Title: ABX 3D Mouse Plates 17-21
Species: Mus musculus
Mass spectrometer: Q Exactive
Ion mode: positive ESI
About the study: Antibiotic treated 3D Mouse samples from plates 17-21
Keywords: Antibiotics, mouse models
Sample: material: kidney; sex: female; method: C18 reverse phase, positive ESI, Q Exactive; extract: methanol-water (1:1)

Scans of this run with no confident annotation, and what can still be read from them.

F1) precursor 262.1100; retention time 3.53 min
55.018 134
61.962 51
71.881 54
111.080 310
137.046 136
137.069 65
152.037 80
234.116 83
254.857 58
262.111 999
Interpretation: Neutral losses: CO to 234.116. Low-mass fragments fit 111.080 C7H11O+, 55.018 C3H3O+.

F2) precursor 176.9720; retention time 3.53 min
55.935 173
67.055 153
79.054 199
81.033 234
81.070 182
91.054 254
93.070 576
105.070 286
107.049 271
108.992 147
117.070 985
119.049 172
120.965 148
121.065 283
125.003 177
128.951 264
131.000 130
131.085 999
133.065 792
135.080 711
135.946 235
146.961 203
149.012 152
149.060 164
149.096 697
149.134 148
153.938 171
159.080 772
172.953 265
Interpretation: Likely inorganic or metal-containing ion. A better scan would help confirm this.

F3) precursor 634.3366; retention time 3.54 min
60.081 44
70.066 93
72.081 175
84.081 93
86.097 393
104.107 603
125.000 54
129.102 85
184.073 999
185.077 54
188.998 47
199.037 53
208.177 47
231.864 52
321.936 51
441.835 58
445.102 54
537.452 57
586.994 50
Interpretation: Ion formula probably C30H53NO11P+.
Peak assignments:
- 60.081 C3H10N+
- 70.066 C4H8N+
- 72.081 C4H10N+
- 84.081 C5H10N+
- 86.097 C5H12N+
- 104.107 C5H14NO+
- 125.000 C2H6O4P+
- 184.073 C5H15NO4P+
- 199.037 C5H12O6P+

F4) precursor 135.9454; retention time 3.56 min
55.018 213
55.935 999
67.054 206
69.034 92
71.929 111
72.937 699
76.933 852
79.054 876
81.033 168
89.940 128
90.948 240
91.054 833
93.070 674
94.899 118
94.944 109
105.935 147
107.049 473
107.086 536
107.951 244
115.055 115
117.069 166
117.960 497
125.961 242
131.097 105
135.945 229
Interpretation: Likely inorganic or metal-containing ion.

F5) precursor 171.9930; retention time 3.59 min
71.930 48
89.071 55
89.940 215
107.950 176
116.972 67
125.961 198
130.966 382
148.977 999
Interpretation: Likely inorganic or metal-containing ion.

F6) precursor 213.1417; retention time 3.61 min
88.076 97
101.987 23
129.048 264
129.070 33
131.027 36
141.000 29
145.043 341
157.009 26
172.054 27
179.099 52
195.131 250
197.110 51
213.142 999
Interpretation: Neutral losses: H2O to 195.131.

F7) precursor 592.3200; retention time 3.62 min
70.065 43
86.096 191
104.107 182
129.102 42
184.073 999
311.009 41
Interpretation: Ion formula probably C26H52NNaO10P+. A better scan would help confirm this.
Peak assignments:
- 70.065 C4H8N+
- 86.096 C5H12N+
- 104.107 C5H14NO+

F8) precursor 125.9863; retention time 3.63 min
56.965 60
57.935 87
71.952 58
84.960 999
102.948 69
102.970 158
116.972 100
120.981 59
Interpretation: Likely inorganic or metal-containing ion.

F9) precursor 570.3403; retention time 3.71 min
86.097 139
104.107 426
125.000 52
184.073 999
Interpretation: A weak lead: LPC 18:1;O3, C26H52NO10P, [M+H]+.
Peak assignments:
- 86.097 C5H12N+
- 104.107 C5H14NO+
- 125.000 C2H6O4P+
- 184.073 C5H15NO4P+

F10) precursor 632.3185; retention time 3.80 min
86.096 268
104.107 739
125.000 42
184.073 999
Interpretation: Candidate ion formulas, none certain: C35H47NNaO8+ 0.33. Low-mass fragments fit 104.107 C5H14NO+, 86.096 C5H12N+.

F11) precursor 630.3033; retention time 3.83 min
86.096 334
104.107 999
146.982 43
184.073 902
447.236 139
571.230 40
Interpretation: Candidate ion formulas, none certain: C35H45NNaO8+ 0.18. Low-mass fragments fit 104.107 C5H14NO+, 86.096 C5H12N+.

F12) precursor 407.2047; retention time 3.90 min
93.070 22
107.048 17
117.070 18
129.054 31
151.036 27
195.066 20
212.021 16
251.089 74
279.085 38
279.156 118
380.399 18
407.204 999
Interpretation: Ion formula probably C20H32NaO7+. A better scan would help confirm this.
Peak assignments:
- 93.070 C7H9+
- 107.048 C7H7O+
- 117.070 C9H9+
- 129.054 C6H9O3+
- 151.036 C6H8NaO3+
- 195.066 C10H11O4+
- 251.089 C11H16NaO5+
- 279.085 C12H16NaO6+
- 407.204 C20H32NaO7+ (precursor)

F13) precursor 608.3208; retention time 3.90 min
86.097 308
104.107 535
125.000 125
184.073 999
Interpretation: Candidate ion formulas, none certain: C28H51NO11P+ 0.14; C33H47NNaO8+ 0.09. Low-mass fragments fit 104.107 C5H14NO+, 86.097 C5H12N+.

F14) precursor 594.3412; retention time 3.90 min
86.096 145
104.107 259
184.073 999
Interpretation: Ion formula probably C28H53NO10P+. A better scan would help confirm this.
Peak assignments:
- 86.096 C5H12N+
- 104.107 C5H14NO+
- 184.073 C5H15NO4P+

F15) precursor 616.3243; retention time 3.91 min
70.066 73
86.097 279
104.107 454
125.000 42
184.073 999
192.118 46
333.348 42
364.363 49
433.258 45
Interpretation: A weak lead: LPC 22:6;O3, C30H50NO10P, [M+H]+.
Peak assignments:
- 70.066 C4H8N+
- 86.097 C5H12N+
- 104.107 C5H14NO+
- 125.000 C2H6O4P+
- 184.073 C5H15NO4P+

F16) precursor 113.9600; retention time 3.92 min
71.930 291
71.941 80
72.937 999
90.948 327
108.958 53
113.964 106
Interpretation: Likely inorganic or metal-containing ion.
